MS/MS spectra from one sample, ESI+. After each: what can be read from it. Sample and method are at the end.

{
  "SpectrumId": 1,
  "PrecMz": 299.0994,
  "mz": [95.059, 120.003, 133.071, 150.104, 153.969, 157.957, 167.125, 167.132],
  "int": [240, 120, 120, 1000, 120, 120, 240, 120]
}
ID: Tentatively gamma-Glutamylleucine, CC(C)CC(NC(=O)CCC(N)C(=O)O)C(=O)O or a related isomer (C11H20N2O5, [M+K]+). This ion alone may not settle the call. Estimated probability 0.54. Elutes at 5.9 min.

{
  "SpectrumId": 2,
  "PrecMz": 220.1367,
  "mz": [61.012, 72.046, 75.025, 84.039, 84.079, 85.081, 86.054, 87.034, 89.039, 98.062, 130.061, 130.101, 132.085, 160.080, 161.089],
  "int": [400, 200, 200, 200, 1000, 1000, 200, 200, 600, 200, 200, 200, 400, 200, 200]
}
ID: Composition C9H19N2O4+; not identified further. What was isolated is the M+1 isotope of that ion. The spectrum may be mixed. Elutes at 5.9 min.

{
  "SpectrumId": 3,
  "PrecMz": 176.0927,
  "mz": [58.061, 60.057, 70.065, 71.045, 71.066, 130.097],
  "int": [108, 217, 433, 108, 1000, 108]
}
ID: Tentative composition C7H14NO4+. This scan alone may not settle the call. Some main peaks are unassigned, so the spectrum may be mixed. Elutes at 5.9 min.

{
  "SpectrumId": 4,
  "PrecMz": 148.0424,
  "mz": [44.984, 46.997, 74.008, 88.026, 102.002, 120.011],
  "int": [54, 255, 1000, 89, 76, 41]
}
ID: Tentative composition C5H10NO2S+. This spectrum alone may not be enough to confirm it. Some main peaks are unassigned, so the spectrum may be mixed. Elutes at 5.9 min.

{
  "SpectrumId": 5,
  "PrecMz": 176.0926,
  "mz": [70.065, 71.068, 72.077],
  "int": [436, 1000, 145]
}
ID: Tentative composition C7H14NO4+. This scan alone may not settle the call. Some main peaks are unassigned, so the spectrum may be mixed. Elutes at 5.9 min.

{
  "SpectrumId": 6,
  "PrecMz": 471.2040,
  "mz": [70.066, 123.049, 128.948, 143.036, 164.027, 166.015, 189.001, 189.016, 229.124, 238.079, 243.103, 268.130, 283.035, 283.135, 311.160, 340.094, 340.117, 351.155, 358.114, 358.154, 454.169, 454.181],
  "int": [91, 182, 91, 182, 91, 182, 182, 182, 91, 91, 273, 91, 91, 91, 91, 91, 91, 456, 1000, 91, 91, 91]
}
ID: By mass alone: 70.066 C4H8N+. Formula candidates: C24H31N4O4S+ (score 0.29, explains 96%). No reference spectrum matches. Elutes at 5.9 min.

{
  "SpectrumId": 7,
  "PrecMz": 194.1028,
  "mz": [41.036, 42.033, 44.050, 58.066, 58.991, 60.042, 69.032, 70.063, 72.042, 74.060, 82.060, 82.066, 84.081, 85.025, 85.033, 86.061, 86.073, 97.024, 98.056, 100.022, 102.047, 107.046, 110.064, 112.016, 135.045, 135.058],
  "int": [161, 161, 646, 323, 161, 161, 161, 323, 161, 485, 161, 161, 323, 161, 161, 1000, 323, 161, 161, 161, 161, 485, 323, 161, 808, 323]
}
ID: Tentative composition C7H16NO5+. Elutes at 5.9 min.

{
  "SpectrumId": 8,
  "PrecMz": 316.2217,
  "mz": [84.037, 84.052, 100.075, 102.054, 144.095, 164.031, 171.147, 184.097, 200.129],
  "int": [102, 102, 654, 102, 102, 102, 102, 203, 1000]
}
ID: By mass alone: 102.054 C4H8NO2+. Formula candidates: C15H30N3O4+ (score 0.18, explains 62%). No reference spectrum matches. Elutes at 5.9 min.

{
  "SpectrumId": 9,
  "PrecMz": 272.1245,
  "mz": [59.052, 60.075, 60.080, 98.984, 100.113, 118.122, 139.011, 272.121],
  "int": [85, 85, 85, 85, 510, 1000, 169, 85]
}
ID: By mass alone: 118.122 C6H16NO+, 100.113 C6H14N+, 60.080 C3H10N+. Formula candidates: C9H23NO6P+ (score 0.47, explains 82%). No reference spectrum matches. Elutes at 5.9 min.

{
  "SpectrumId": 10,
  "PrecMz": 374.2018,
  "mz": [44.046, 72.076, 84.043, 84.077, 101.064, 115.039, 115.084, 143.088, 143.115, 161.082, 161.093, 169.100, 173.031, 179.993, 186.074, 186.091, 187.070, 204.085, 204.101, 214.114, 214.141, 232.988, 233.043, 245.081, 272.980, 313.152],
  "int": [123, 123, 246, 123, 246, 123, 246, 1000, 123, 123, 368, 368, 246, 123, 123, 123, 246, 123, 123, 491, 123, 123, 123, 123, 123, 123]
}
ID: Tentative composition C15H28N5O6+. This scan alone may not settle the call. Estimated probability 0.86. Elutes at 5.9 min.

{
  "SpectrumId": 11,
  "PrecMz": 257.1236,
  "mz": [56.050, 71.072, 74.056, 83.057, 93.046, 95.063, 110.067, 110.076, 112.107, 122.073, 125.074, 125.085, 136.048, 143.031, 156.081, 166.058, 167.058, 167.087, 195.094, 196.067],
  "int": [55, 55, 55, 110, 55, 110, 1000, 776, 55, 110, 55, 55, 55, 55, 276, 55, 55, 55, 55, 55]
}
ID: Tentative composition C10H17N4O4+. This ion alone may not settle the call. Elutes at 5.9 min.

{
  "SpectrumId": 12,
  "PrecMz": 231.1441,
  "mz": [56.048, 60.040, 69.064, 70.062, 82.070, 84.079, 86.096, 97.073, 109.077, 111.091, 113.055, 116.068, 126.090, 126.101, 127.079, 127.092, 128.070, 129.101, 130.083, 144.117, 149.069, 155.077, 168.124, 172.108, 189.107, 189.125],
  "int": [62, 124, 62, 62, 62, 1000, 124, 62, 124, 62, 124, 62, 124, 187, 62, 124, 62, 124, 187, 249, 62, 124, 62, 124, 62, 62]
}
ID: Composition C9H19N4O3+; not identified further. This scan alone may not settle the call. Elutes at 5.9 min.

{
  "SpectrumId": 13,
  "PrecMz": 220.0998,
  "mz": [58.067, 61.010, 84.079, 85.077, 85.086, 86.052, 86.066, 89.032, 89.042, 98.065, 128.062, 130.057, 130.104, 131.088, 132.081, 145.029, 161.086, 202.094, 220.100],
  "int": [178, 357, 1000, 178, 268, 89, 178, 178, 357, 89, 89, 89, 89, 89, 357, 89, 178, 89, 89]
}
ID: No formula scored well. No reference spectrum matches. The spectrum may be mixed. Elutes at 5.9 min.

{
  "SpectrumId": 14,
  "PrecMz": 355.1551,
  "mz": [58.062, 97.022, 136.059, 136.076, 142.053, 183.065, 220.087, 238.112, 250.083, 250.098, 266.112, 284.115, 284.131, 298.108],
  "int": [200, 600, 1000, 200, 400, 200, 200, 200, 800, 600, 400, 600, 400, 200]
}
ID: Tentatively S-Adenosylmethioninamine, C[S+](CCCN)CC1OC(n2cnc3c(N)ncnc32)C(O)C1O or a related isomer (C14H23N6O3S, [M]+). This scan alone may not settle the call. Estimated probability 0.50. Elutes at 5.9 min.
Possible structures for C14H23N6O3S [M]+ (probability): S-Adenosylmethioninamine, C[S+](CCCN)CC1OC(n2cnc3c(N)ncnc32)C(O)C1O (28%); not listed (72%)

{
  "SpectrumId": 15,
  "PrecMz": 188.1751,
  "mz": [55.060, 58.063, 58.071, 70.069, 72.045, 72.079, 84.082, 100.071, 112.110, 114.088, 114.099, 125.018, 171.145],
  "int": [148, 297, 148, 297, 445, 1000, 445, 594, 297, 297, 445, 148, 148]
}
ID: Tentative composition C9H22N3O+. This spectrum alone may not be enough to confirm it. Some main peaks are unassigned, so the spectrum may be mixed. Elutes at 5.9 min.

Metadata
Organism or sample type: Homo sapiens
Acquired on: ABI Sciex 6600 TripleTOF
Strain: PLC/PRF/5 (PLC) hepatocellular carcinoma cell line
Material: Cultured cells
Genotype: wild type
Run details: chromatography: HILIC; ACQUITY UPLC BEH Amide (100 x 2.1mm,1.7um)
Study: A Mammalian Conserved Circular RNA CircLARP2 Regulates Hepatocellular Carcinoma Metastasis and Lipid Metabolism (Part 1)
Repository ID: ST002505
